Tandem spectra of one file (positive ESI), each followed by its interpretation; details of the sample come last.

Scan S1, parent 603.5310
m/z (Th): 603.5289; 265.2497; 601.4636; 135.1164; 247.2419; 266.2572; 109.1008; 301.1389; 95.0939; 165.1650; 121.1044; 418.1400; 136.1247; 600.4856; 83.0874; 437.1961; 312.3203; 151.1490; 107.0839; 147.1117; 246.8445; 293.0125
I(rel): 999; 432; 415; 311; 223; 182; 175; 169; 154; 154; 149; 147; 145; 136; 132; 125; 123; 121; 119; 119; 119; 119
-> Fragments: 265.2497 C18H33O+, 135.1164 C10H15+. Best ion formula, uncertain: C39H71O4+. Observed at 10.2 min.

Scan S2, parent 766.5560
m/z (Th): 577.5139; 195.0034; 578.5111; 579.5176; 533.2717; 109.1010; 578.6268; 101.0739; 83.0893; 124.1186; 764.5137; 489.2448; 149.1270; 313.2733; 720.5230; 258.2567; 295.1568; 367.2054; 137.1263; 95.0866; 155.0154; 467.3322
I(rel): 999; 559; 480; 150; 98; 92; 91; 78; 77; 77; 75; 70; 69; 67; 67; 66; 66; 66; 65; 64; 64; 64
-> Fragments: 578.5111 C36H68NO4+, 195.0034 C5H8O6P+. Best ion formula, uncertain: C40H81NO10P+. Likely class: Glycerophospholipids. (p = 0.84). Observed at 10.6 min.

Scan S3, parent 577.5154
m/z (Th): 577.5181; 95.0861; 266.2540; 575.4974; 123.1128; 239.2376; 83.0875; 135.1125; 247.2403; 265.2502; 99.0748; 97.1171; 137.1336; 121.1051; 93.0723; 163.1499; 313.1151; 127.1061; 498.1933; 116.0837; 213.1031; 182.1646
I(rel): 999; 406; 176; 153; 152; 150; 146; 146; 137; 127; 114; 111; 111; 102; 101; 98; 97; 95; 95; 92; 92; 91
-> Best ion formula, uncertain: C37H69O4+. This scan alone may not settle the call. Observed at 8.7 min.

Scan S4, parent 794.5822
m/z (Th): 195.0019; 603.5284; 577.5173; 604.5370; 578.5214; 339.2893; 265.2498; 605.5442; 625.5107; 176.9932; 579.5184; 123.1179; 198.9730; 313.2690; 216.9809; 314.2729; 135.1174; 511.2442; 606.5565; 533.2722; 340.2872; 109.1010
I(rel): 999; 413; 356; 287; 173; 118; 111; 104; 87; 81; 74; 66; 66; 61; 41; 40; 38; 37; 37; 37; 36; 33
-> Best ion formula, uncertain: C42H83NO10P+. The selected precursor is its M+2 isotope peak. (p = 0.72). Observed at 9.9 min.

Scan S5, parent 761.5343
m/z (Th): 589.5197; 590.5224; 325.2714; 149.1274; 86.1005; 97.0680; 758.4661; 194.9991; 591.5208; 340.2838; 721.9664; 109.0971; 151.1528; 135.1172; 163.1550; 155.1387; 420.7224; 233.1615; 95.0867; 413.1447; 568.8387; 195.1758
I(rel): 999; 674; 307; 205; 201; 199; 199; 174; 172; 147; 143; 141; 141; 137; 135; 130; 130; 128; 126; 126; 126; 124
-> Fragment formulas: 589.5197 C38H69O4+, 325.2714 C20H37O3+. Best ion formula, uncertain: C41H78O10P+. Observed at 7.0 min.

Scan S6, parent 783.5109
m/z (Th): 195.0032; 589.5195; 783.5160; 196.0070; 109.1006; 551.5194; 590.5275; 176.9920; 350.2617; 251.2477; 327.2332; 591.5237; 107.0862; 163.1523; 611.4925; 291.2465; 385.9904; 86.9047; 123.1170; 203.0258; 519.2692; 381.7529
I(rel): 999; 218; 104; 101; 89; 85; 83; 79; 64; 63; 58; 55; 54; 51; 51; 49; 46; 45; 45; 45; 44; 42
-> Peaks explained: 176.9920 C3H7NaO5P+, 107.0862 C8H11+. Best ion formula, uncertain: C41H77NaO10P+. Observed at 7.6 min.

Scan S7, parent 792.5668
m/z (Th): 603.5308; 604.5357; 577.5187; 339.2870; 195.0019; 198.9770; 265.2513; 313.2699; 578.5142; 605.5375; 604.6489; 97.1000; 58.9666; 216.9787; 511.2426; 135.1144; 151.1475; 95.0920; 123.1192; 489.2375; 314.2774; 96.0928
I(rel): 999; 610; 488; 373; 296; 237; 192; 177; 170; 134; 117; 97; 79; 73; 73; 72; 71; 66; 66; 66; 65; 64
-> Peaks explained: 577.5187 C37H69O4+, 339.2870 C21H39O3+, 265.2513 C18H33O+, 198.9770 C7H4O5P+. Likely formula C42H79O10P ([M+NH4]+, ion C42H83NO10P+). (p = 0.74). Observed at 9.8 min.

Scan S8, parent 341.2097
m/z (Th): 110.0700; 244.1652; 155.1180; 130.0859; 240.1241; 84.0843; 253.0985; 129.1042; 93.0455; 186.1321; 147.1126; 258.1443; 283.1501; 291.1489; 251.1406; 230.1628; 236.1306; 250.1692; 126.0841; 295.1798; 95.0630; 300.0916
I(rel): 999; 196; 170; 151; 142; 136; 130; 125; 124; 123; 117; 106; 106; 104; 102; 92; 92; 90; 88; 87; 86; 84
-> Fragments with one fitting formula: 129.1042 C6H13N2O+. Observed at 3.4 min.

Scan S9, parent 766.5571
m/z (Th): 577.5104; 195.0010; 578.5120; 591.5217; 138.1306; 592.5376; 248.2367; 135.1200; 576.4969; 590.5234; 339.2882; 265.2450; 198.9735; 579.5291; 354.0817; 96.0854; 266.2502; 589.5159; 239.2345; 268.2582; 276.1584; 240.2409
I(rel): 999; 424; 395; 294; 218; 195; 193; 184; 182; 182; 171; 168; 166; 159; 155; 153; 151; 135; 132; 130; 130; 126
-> Neutral losses: C6H8O6 to 590.5234. Best ion formula, uncertain: C40H81NO10P+. (p = 0.74). Observed at 8.5 min.

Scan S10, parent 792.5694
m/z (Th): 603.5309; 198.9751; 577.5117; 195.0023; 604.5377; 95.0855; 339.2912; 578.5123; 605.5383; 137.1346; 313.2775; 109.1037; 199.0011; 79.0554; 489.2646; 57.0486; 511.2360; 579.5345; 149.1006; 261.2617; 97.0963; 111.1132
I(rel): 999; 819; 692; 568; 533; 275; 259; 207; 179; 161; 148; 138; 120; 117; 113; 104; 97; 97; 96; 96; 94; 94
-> Assigned ions: 604.5377 C35H75NO4P+, 339.2912 C21H39O3+, 95.0855 C7H11+. Best ion formula, uncertain: C42H83NO10P+. (p = 0.75). Observed at 10.7 min.

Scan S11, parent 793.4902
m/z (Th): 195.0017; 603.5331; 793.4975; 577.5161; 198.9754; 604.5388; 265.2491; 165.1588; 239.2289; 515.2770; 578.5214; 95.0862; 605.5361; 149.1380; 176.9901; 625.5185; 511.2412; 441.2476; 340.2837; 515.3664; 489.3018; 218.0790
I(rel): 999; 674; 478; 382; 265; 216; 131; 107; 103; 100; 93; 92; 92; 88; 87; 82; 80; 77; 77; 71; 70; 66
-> Fragments with one fitting formula: 149.1380 C5H17N4O+, 95.0862 C7H11+. Observed at 11.0 min.

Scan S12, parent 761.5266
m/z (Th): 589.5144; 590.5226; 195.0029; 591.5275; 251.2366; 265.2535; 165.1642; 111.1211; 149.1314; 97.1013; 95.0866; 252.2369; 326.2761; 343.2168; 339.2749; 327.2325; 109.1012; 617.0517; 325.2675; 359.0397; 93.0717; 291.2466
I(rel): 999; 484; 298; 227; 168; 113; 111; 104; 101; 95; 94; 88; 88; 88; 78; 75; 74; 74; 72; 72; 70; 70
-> Best ion formula, uncertain: C41H78O10P+. Observed at 7.5 min.

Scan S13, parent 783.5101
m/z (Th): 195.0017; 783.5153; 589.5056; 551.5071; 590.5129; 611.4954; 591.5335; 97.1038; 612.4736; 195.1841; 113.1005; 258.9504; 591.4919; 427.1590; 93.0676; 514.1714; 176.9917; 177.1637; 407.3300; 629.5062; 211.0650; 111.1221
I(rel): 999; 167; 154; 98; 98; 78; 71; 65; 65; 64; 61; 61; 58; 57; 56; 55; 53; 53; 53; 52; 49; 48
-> Peaks explained: 177.1637 C13H21+, 176.9917 C3H7NaO5P+. Likely formula C41H77O10P ([M+Na]+, ion C41H77NaO10P+). (p = 0.74). Observed at 8.9 min.

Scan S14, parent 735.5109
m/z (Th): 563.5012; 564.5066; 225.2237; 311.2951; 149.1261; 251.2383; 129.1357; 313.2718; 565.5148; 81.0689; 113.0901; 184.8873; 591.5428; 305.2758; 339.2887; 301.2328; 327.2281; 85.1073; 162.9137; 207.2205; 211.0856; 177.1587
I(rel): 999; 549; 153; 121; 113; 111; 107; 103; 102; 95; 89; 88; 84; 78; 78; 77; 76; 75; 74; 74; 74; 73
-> Peaks explained: 311.2951 C20H39O2+, 225.2237 C15H29O+. Best ion formula, uncertain: C39H76O10P+. Observed at 8.2 min.

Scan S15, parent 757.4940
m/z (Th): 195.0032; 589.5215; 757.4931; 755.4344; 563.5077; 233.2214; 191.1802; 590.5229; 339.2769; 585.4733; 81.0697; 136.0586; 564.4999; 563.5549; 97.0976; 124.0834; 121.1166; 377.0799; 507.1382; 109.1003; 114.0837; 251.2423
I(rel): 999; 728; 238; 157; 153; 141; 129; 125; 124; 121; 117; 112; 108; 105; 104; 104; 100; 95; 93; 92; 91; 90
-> Best ion formula, uncertain: C39H75NaO10P+. Observed at 7.7 min.

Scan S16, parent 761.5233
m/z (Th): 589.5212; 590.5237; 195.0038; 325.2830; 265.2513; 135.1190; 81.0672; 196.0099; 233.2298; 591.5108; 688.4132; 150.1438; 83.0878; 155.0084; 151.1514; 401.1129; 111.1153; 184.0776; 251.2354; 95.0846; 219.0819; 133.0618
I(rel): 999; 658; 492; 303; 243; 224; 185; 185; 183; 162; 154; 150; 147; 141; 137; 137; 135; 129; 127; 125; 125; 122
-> Best ion formula, uncertain: C41H78O10P+. This scan alone may not settle the call. Observed at 7.0 min.

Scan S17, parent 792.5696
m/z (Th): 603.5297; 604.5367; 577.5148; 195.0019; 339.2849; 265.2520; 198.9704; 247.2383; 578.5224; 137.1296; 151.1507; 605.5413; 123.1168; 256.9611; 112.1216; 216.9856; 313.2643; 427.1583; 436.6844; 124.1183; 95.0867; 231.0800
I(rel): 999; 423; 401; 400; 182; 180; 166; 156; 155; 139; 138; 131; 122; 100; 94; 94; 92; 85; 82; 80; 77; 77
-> Assigned ions: 578.5224 C33H73NO4P+, 265.2520 C18H33O+, 123.1168 C9H15+. Best ion formula, uncertain: C42H83NO10P+. Observed at 9.4 min.

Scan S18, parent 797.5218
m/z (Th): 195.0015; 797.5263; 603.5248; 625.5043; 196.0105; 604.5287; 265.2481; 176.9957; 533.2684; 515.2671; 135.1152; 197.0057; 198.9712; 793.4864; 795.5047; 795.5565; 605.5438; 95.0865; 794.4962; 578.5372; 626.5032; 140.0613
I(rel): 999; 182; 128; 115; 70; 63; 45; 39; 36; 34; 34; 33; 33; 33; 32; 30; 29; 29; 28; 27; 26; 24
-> Best ion formula, uncertain: C42H79NaO10P+. Observed at 12.7 min.

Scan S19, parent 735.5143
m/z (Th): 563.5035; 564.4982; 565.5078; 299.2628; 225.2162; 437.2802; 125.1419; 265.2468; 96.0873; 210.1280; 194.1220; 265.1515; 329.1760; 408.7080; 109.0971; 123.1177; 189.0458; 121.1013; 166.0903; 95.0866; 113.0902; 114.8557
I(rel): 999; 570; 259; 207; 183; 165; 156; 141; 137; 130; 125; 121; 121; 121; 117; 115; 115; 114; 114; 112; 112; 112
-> Fragment formulas: 563.5035 C36H67O4+, 123.1177 C9H15+, 121.1013 C9H13+. Best ion formula, uncertain: C39H76O10P+. Observed at 7.7 min.

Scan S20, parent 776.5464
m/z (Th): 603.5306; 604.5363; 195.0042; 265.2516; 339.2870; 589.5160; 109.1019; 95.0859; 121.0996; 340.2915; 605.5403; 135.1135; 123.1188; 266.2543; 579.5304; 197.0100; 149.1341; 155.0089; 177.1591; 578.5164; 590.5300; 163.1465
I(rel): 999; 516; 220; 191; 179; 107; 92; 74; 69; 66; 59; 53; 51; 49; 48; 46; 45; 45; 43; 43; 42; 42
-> Fragments with one fitting formula: 123.1188 C9H15+, 109.1019 C8H13+. Observed at 9.1 min.

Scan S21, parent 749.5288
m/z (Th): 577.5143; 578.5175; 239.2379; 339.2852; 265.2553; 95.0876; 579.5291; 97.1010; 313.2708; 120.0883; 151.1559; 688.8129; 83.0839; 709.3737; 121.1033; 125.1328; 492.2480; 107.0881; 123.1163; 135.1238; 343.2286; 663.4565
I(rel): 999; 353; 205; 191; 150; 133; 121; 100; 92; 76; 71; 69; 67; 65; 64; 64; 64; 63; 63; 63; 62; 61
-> Peaks explained: 313.2708 C19H37O3+, 265.2553 C18H33O+, 239.2379 C16H31O+, 125.1328 C9H17+, 97.1010 C7H13+, 83.0839 C6H11+. Best ion formula, uncertain: C40H78O10P+. Observed at 10.8 min.

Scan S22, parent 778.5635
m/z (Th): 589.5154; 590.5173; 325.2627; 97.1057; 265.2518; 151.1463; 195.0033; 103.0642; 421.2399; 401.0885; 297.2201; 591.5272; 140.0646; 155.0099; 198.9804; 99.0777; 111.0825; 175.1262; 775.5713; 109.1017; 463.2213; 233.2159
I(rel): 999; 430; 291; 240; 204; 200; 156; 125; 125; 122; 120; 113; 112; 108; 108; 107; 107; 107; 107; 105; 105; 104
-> Assigned ions: 265.2518 C18H33O+, 195.0033 C5H8O6P+, 155.0099 C3H8O5P+. Best ion formula, uncertain: C41H81NO10P+. (p = 0.74). Observed at 8.2 min.

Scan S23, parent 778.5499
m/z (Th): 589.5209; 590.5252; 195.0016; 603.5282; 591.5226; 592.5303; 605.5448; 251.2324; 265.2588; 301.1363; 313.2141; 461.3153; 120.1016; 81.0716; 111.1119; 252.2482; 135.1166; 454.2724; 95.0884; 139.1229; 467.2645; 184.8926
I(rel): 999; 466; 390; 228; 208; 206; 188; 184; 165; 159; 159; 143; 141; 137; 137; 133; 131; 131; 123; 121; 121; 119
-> Fragments with one fitting formula: 120.1016 C5H14NO2+, 81.0716 C6H9+. Observed at 8.4 min.

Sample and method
Source given for the study: environmental samples
MS platform: maXis
Preparation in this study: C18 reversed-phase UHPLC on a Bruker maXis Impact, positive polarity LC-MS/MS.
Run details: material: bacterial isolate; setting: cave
Dataset: Cave Bacteria Metabolic Profiling
MassIVE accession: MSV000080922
